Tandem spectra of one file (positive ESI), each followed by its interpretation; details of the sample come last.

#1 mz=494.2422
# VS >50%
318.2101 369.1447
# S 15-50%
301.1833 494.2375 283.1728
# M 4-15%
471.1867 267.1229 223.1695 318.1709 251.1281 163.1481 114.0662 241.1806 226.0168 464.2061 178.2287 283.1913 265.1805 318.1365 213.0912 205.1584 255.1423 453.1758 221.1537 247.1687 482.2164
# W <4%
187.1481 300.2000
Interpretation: Neutral losses: C6H8O6 to 318.2101. Low-mass fragments fit 163.1481 C12H19+, 114.0662 C4H8N3O+. CE 20.

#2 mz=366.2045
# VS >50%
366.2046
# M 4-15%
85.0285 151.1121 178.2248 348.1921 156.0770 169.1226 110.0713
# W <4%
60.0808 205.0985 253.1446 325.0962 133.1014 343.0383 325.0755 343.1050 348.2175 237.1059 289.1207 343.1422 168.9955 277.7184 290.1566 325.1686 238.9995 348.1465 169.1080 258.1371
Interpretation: Low-mass fragments fit 169.1226 C10H17O2+, 156.0770 C6H10N3O2+, 151.1121 C10H15O+, 133.1014 C10H13+, 110.0713 C5H8N3+, 85.0285 C4H5O2+, 60.0808 C3H10N+. CE 20.

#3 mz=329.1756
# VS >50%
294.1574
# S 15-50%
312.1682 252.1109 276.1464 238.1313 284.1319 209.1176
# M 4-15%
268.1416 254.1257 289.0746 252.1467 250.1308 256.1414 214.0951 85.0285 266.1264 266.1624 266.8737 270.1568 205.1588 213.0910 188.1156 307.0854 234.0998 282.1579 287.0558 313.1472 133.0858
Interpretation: Low-mass fragments fit 133.0858 C6H13O3+, 85.0285 C4H5O2+. CE 20.

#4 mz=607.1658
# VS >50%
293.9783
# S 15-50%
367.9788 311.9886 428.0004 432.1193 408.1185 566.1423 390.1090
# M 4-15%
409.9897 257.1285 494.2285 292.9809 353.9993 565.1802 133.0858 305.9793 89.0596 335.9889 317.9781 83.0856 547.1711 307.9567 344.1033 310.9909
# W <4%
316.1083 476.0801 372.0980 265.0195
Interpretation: Low-mass fragments fit 133.0858 C6H13O3+, 89.0596 C4H9O2+. CE 20.

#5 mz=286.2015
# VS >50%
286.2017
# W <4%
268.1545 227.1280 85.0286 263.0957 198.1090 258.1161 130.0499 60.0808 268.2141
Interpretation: Ion formula probably C15H28NO4+. CE 10.

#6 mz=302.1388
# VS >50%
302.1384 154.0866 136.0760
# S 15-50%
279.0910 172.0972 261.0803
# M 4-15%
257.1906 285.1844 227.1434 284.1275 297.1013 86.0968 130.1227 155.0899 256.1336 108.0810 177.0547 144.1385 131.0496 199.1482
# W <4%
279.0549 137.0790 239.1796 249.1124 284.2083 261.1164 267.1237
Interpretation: Ion C17H20NO4+, likely [M+H]+ of C17H19NO4; structure open. CE 20.
Peak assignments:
  m/z 86.0968 C5H12N+
  m/z 108.0810 C7H10N+
  m/z 131.0496 C9H7O+
  m/z 136.0760 C8H10NO+
  m/z 154.0866 C8H12NO2+
  m/z 172.0972 C8H14NO3+
  m/z 177.0547 C10H9O3+
  m/z 199.1482 C15H19+
  m/z 227.1434 C16H19O+ loss of CHNO3
  m/z 256.1336 C16H18NO2+ loss of CH2O2
  m/z 302.1384 precursor

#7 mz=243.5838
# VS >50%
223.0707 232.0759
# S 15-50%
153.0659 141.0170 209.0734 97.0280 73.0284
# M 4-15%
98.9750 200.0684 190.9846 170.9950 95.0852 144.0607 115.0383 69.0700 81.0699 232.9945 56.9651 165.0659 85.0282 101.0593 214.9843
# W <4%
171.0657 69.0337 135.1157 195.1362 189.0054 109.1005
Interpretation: Unknown. CE 15.

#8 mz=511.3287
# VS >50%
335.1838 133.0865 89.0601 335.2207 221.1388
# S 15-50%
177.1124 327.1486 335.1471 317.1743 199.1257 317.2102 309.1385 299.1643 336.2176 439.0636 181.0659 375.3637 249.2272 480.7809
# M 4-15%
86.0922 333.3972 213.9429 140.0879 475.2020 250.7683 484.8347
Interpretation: Low-mass fragments fit 133.0865 C6H13O3+, 89.0601 C4H9O2+. CE 20.

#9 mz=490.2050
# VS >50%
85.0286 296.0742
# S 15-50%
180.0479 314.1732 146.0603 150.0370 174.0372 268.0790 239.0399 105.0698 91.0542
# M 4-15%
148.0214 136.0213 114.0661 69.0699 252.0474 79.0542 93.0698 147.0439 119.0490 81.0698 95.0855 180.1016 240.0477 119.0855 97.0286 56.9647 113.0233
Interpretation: Ion formula probably C23H33NNaO9+. A better scan would help confirm this. CE 60.
Peak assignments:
  m/z 69.0699 C5H9+
  m/z 79.0542 C6H7+
  m/z 81.0698 C6H9+
  m/z 85.0286 C4H5O2+
  m/z 91.0542 C7H7+
  m/z 93.0698 C7H9+
  m/z 95.0855 C7H11+
  m/z 97.0286 C5H5O2+
  m/z 105.0698 C8H9+
  m/z 113.0233 C5H5O3+
  m/z 119.0490 C8H7O+
  m/z 119.0855 C9H11+
  m/z 146.0603 C9H8NO+
  m/z 147.0439 C9H7O2+
  m/z 148.0214 C2H7NNaO5+
  m/z 174.0372 C4H9NNaO5+
  m/z 180.1016 C10H14NO2+
  m/z 239.0399 C7H11O9+
  m/z 240.0477 C8H11NNaO6+
  m/z 252.0474 C9H11NNaO6+
  m/z 268.0790 C10H15NNaO6+
  m/z 296.0742 C11H15NNaO7+
  m/z 314.1732 C17H25NNaO3+

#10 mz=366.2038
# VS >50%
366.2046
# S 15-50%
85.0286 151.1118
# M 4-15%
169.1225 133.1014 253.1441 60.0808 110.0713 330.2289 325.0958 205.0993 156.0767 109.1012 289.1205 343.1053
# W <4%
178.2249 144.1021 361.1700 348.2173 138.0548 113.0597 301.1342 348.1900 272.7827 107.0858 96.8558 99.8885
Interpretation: Tentative formulas, best first: C18H28N3O5+ (68% of fragment height). Low-mass fragments fit 169.1225 C10H17O2+, 156.0767 C6H10N3O2+, 151.1118 C10H15O+, 144.1021 C7H14NO2+, 138.0548 C7H8NO2+, 133.1014 C10H13+, 113.0597 C6H9O2+, 110.0713 C5H8N3+, 109.1012 C8H13+, 107.0858 C8H11+, 85.0286 C4H5O2+, 60.0808 C3H10N+. CE 25.

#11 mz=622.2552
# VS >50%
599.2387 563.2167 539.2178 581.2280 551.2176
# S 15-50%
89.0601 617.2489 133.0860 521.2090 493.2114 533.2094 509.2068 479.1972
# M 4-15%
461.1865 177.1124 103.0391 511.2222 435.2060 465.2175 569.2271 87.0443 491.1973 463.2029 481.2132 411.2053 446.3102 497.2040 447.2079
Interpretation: Neutral losses: C5H7NO3 to 493.2114. Low-mass fragments fit 133.0860 C6H13O3+, 103.0391 C4H7O3+, 89.0601 C4H9O2+, 87.0443 C4H7O2+. CE 20.

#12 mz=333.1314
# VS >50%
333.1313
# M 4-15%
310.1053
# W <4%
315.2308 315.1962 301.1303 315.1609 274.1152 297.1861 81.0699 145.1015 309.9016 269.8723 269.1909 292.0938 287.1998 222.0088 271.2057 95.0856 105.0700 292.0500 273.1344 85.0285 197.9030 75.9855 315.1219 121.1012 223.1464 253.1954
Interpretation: Neutral losses: H2O to 315.1219. Low-mass fragments fit 145.1015 C11H13+, 121.1012 C9H13+, 105.0700 C8H9+, 95.0856 C7H11+, 85.0285 C4H5O2+, 81.0699 C6H9+. CE 25.

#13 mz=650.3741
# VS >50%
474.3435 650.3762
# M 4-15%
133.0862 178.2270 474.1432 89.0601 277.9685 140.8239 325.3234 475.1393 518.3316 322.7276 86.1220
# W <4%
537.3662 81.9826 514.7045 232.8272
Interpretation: Low-mass fragments fit 133.0862 C6H13O3+, 89.0601 C4H9O2+. CE 20.

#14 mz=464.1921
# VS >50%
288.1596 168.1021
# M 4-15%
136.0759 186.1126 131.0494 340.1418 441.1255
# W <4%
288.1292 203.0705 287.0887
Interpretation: Ion formula probably C23H30NO9+. CE 25.
Peak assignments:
  m/z 131.0494 C9H7O+
  m/z 136.0759 C8H10NO+
  m/z 168.1021 C9H14NO2+
  m/z 186.1126 C9H16NO3+
  m/z 288.1596 C17H22NO3+

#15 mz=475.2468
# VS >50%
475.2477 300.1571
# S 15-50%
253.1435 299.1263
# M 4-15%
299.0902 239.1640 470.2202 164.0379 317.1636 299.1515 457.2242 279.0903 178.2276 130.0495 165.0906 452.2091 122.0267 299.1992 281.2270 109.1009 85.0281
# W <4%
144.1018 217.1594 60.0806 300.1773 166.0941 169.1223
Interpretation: Ion C22H39N2O7S+, likely [M+H]+ of C22H38N2O7S; structure open. A better scan would help confirm this. CE 25.
Peak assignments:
  m/z 85.0281 C4H5O2+
  m/z 109.1009 C8H13+
  m/z 122.0267 C3H8NO2S+
  m/z 130.0495 C5H8NO3+
  m/z 164.0379 C5H10NO3S+
  m/z 165.0906 C10H13O2+
  m/z 239.1640 C14H23O3+
  m/z 253.1435 C14H21O4+
  m/z 279.0903 C11H19O6S+
  m/z 281.2270 C21H29+
  m/z 300.1571 C15H24O6+•
  m/z 475.2477 precursor
Ranked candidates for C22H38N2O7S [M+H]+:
  CCCCCC=CC(CC(=O)OC(CC(=O)[O-])C[N+](C)(C)C)SCC(NC(C)=O)C(=O)O (in silico): 0.08
  CCCCCC=CC(CC(=O)OC(CCC(=O)[O-])[N+](C)(C)C)SCC(NC(C)=O)C(=O)O (in silico): 0.04
  something else: 0.88

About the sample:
Organism listed for the study: Homo sapiens
Title: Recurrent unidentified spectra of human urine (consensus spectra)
